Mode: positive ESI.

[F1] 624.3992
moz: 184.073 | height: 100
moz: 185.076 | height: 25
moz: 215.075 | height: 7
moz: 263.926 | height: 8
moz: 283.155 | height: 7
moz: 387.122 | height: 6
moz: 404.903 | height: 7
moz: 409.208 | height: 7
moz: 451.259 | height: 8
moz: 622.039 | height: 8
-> Tentatively the lipid LPC 26:6 (C34H58NO7P, [M+H]+). A better scan would help confirm this. Confidence 0.58. Elutes at 6.7 min.
Peaks: m/z 184.073 C5H15NO4P+ | m/z 451.259 C25H40O5P+

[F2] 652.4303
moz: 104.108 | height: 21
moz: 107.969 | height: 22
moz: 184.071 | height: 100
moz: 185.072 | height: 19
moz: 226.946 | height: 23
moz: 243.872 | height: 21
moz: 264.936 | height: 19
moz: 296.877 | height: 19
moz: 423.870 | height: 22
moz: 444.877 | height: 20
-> Ion formula probably C36H63NO7P+. A better scan would help confirm this. Elutes at 7.0 min.

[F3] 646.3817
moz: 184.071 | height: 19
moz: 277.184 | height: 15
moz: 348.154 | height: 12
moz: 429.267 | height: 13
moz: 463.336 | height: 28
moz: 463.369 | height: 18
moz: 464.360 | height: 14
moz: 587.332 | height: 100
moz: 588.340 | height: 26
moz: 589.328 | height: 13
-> Ion formula probably C34H58NNaO7P+. Another ion of the same compound would help confirm this. Confidence 0.53. Elutes at 7.2 min.
Peaks: m/z 589.328 C31H51NaO7P+ (C3H7N lost)

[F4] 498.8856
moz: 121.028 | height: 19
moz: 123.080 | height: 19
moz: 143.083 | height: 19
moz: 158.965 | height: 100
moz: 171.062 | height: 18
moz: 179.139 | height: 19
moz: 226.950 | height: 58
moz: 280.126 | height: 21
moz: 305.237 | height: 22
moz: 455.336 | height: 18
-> Reads as inorganic or metal-containing ion. A better scan would help confirm this. Confidence 0.68. Elutes at 9.1 min.

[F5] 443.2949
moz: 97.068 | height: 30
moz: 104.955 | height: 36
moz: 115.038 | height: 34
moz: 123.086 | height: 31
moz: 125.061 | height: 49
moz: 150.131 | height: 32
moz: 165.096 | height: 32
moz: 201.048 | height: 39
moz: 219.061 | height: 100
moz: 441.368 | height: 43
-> Ion formula probably C26H39N2O4+. A better scan would help confirm this. Elutes at 9.4 min.

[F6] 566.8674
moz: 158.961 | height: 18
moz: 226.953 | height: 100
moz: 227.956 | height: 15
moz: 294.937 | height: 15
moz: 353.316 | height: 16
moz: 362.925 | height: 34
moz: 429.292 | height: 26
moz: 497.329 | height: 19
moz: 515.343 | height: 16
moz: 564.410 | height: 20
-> Reads as inorganic or metal-containing ion. A better scan would help confirm this. Confidence 0.70. Elutes at 9.5 min.

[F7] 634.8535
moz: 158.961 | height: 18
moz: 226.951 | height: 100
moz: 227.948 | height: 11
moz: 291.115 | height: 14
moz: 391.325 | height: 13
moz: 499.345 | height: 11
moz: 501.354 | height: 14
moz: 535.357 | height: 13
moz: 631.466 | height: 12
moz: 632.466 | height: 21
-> Reads as inorganic or metal-containing ion. A better scan would help confirm this. Confidence 0.73. Elutes at 9.5 min.

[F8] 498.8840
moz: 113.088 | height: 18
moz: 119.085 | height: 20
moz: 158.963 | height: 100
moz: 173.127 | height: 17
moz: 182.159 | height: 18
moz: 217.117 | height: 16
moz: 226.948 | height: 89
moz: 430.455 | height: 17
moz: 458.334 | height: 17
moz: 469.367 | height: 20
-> Reads as inorganic or metal-containing ion. A better scan would help confirm this. Confidence 0.70. Elutes at 9.7 min.

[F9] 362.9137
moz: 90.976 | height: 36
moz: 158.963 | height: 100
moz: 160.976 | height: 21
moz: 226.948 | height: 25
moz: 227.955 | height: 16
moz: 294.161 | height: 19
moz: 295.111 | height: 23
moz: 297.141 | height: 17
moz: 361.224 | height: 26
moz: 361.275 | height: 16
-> Reads as inorganic or metal-containing ion. A better scan would help confirm this. Confidence 0.58. Elutes at 9.8 min.

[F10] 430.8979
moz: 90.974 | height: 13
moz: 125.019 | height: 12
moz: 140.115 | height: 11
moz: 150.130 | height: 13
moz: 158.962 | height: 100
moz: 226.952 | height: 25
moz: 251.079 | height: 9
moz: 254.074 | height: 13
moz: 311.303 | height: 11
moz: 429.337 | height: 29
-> Reads as inorganic or metal-containing ion. A better scan would help confirm this. Confidence 0.66. Elutes at 9.9 min.

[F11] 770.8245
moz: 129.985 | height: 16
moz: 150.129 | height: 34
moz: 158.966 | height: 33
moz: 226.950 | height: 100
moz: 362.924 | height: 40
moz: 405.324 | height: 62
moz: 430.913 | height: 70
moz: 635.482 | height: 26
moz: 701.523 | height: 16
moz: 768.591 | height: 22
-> Probably not a sample metabolite as such: salt cluster ion, C8H13O23S2Na10+. A better scan would help confirm this. Confidence 0.78. Elutes at 10.0 min.

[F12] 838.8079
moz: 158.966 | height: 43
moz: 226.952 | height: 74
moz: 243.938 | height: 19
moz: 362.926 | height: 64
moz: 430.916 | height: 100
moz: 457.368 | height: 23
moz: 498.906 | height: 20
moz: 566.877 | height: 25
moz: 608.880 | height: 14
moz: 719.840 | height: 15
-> Probably not a sample metabolite as such: salt cluster ion, C9H11N2O25Na11K+. A better scan would help confirm this. Confidence 0.67. Elutes at 10.3 min.

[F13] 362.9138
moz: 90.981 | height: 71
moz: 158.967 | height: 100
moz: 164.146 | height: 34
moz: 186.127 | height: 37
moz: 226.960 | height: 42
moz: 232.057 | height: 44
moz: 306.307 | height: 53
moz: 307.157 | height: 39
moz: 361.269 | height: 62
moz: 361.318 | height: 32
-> Reads as inorganic or metal-containing ion. A better scan would help confirm this. Confidence 0.77. Elutes at 10.3 min.

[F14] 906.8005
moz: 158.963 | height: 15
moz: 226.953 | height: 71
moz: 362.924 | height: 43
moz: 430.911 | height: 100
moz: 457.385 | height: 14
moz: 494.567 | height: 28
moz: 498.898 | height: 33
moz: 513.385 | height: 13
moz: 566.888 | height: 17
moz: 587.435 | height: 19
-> Probably not a sample metabolite as such: salt cluster ion, C10H15O27S2Na12+. A better scan would help confirm this. Confidence 0.68. Elutes at 10.4 min.

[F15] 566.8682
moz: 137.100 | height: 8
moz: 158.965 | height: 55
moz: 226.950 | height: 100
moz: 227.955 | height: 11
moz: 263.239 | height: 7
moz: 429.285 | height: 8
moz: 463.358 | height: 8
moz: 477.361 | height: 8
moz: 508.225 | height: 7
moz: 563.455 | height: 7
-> Reads as inorganic or metal-containing ion. A better scan would help confirm this. Confidence 0.69. Elutes at 10.4 min.

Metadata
Source: Acropora yongei
Acquired on: maXis
Study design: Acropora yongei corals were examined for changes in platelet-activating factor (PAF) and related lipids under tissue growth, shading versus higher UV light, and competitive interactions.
This injection: material: coral tissue extract; extract: 70% methanol; method: C18 UPLC, positive ESI, maXis Q-TOF
Project: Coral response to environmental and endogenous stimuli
